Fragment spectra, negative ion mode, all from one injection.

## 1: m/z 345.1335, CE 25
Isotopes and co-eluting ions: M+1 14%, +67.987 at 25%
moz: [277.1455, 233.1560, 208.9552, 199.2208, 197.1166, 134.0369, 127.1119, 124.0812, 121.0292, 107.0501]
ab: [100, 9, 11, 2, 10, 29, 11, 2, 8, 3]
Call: [M-H+HCOONa]- of C16H22O4; a weak lead is 2-(2-methylheptoxycarbonyl)benzoic acid, CCCCCC(C)COC(=O)c1ccccc1C(=O)O or something close to it. Likely class: Benzene and substituted derivatives. Another ion of the same compound would help confirm this. Eluted at 79 s.

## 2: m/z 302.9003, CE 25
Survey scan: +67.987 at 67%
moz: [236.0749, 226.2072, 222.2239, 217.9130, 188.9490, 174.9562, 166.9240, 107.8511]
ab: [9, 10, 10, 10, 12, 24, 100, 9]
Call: Likely inorganic or metal-containing ion. Eluted at 80 s.

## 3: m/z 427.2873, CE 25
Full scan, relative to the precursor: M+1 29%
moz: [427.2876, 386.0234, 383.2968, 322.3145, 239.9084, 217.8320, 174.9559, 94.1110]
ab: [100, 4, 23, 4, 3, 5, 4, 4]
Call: Mass differences fit CO2 to 383.2968. Tentative composition C27H39O4-. Eluted at 80 s.

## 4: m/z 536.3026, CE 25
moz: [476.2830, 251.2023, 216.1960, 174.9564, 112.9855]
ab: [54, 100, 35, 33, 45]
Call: Tentative composition C25H47NO9P-. This scan alone may not settle the call. Eluted at 81 s.

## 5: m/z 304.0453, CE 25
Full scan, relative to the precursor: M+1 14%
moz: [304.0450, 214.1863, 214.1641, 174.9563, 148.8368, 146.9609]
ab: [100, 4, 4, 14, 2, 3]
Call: Likely inorganic or metal-containing ion. Eluted at 81 s.

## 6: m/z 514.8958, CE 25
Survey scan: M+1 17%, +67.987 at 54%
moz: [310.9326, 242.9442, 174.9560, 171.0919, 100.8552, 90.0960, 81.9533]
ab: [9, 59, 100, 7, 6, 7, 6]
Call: Likely inorganic or metal-containing ion. Eluted at 81 s.

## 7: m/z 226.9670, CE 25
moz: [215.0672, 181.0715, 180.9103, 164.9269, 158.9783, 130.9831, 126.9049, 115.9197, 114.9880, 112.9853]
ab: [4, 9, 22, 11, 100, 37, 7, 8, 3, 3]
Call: Likely inorganic or metal-containing ion. The spectrum may be mixed. Eluted at 81 s.

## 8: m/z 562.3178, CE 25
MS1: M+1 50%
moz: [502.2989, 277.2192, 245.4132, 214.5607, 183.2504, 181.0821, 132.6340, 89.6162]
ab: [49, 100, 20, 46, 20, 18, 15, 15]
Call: Tentatively the lipid LPC 18:3 (C26H48NO7P, [M+HCOO]-). Eluted at 82 s.

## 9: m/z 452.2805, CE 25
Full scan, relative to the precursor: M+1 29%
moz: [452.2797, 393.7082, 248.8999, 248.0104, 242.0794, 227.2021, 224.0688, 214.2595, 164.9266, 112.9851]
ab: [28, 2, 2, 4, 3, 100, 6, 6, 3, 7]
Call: Likely formula C21H44NO7P ([M-H]-, ion C21H43NO7P-). Likely class: Glycerophospholipids. Eluted at 82 s.
Possible structures for C21H44NO7P [M-H]- (probability): CCCCCCCCCCCCCC(=O)OCC(O)COP(=O)(O)OCCN(C)C: 0.30; not listed: 0.70

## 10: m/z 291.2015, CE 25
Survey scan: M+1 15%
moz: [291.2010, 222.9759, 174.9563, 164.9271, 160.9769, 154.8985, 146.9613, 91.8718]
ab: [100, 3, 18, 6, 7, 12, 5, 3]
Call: Likely inorganic or metal-containing ion. Eluted at 82 s.

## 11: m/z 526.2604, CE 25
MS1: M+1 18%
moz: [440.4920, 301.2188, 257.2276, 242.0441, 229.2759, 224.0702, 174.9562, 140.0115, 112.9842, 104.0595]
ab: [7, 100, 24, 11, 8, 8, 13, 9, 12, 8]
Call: Peaks explained: 301.2188 C20H29O2-, 257.2276 C19H29-, 242.0441 C6H13NO7P-, 224.0702 C7H15NO5P-, 140.0115 C2H7NO4P-. Likely formula C26H42NO8P ([M-H]-, ion C26H41NO8P-). Likely class: Glycerophospholipids. Eluted at 82 s.
Possible structures for C26H42NO8P [M-H]- (probability): CCC=CCC=CCC=CCC=CCC=CCCCC(=O)OCC(COP(=O)(O)OCCN)OC=O (in silico): 0.07; CCC=CCC=CCC=CCC=CCC=CCCCC(=O)OC(COC=O)COP(=O)(O)OCCN (in silico): 0.03; not listed: 0.90

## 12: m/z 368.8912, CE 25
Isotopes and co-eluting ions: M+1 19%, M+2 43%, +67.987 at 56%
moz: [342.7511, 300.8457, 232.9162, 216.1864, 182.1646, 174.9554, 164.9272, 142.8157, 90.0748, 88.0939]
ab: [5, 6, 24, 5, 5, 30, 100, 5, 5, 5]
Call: Likely inorganic or metal-containing ion. Eluted at 82 s.

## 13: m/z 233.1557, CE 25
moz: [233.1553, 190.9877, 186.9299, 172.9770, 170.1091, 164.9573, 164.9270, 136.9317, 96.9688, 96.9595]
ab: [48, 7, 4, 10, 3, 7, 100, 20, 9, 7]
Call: Likely inorganic or metal-containing ion. The spectrum may be mixed. Eluted at 83 s.

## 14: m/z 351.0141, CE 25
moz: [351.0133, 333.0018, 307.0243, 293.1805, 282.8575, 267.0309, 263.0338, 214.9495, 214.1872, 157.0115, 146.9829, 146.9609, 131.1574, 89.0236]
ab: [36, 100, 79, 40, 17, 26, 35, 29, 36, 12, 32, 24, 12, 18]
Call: Mass differences fit CO2 to 307.0243. Likely formula C16H10O8 ([M+Na-2H]-, ion C16H8NaO8-). Likely class: Carboxylic acids and derivatives. Another ion of the same compound would help confirm this. The spectrum may be mixed. Eluted at 83 s.

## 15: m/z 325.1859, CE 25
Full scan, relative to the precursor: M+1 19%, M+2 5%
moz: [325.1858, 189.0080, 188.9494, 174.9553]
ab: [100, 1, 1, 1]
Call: Tentative composition C18H29O3S-. Eluted at 83 s.

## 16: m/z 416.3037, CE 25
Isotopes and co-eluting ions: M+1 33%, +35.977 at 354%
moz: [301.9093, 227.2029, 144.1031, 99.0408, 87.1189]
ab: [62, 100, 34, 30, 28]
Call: Main product ions: 227.2029 C14H27O2-, 144.1031 C7H14NO2-, 87.1189 C6H15-. Tentatively the lipid CAR 14:0 (C21H41NO4, [M+HCOO]-). Eluted at 83 s.

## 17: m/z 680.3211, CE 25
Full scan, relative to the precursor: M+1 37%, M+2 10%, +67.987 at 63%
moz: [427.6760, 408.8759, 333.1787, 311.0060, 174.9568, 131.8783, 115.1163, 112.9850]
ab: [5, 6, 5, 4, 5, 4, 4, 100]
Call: Tentative composition C32H52NNaO11P-. Another ion of the same compound would help confirm this. Eluted at 84 s.

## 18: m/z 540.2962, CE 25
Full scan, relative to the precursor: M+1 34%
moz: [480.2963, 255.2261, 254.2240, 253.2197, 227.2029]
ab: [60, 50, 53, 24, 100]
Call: Tentative composition C24H47NO10P-. Eluted at 85 s.

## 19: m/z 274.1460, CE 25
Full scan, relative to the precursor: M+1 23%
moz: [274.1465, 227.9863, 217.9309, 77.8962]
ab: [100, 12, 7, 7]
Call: Tentative composition C16H20NO3-. Eluted at 85 s.

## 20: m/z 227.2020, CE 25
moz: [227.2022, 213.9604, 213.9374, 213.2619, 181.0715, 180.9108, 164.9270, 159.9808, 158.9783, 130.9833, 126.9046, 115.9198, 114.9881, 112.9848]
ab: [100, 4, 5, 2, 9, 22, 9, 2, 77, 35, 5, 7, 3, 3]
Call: Likely inorganic or metal-containing ion. The spectrum may be mixed. Eluted at 86 s.

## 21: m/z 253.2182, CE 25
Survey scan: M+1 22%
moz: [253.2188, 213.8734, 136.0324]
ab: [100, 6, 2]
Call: Tentative composition C16H29O2-. This scan alone may not settle the call. Eluted at 87 s.

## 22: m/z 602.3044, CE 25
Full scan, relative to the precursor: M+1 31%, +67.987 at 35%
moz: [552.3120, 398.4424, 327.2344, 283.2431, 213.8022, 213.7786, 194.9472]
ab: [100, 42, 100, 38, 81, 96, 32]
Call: Tentative composition C30H50ClNO7P-. This scan alone may not settle the call. Eluted at 88 s.

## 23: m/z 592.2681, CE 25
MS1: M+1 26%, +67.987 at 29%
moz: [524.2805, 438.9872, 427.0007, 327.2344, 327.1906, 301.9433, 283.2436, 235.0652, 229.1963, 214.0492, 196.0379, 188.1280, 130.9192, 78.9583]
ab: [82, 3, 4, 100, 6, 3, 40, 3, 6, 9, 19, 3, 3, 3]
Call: Tentatively the lipid LPE 22:6 (C27H44NO7P, [M-H+HCOONa]-). Another ion of the same compound would help confirm this. Eluted at 88 s.

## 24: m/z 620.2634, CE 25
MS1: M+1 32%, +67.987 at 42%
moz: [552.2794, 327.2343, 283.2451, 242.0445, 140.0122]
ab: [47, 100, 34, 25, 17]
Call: Candidate ion formulas, none certain: C24H48NO13P2-, score 0.76. If C24H48NO13P2-: assigned ions: 327.2343 C22H31O2-, 242.0445 C6H13NO7P-, 140.0122 C2H7NO4P-. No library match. Eluted at 89 s.

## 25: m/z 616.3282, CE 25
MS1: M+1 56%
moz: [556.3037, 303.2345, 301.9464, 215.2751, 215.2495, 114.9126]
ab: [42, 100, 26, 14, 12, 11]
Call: Tentative composition C30H51NO10P-. Eluted at 89 s.

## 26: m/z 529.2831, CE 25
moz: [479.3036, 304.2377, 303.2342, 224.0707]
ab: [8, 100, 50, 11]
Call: Tentative composition C30H41O8-. This scan alone may not settle the call. Some main peaks are unassigned, so the spectrum may be mixed. The spectrum may be mixed. Eluted at 89 s.

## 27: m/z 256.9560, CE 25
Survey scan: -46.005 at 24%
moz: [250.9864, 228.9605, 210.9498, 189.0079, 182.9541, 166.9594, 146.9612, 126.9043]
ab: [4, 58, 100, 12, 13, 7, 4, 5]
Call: Likely inorganic or metal-containing ion. Eluted at 90 s.

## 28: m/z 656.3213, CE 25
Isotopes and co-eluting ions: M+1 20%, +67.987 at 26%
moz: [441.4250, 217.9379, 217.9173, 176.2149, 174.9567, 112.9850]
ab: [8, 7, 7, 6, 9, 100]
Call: Tentative composition C30H52NNaO11P-. Another ion of the same compound would help confirm this. Eluted at 90 s.

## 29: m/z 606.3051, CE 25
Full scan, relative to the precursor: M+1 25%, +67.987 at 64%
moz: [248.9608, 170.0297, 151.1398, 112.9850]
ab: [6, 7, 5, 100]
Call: Tentatively the lipid LPE 19:1 (C24H48NO7P, [M+CF3COO]-). Another ion of the same compound would help confirm this. Eluted at 91 s.

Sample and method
Source: Homo sapiens
MS platform: ABI Sciex 6600 TripleTOF
Preparation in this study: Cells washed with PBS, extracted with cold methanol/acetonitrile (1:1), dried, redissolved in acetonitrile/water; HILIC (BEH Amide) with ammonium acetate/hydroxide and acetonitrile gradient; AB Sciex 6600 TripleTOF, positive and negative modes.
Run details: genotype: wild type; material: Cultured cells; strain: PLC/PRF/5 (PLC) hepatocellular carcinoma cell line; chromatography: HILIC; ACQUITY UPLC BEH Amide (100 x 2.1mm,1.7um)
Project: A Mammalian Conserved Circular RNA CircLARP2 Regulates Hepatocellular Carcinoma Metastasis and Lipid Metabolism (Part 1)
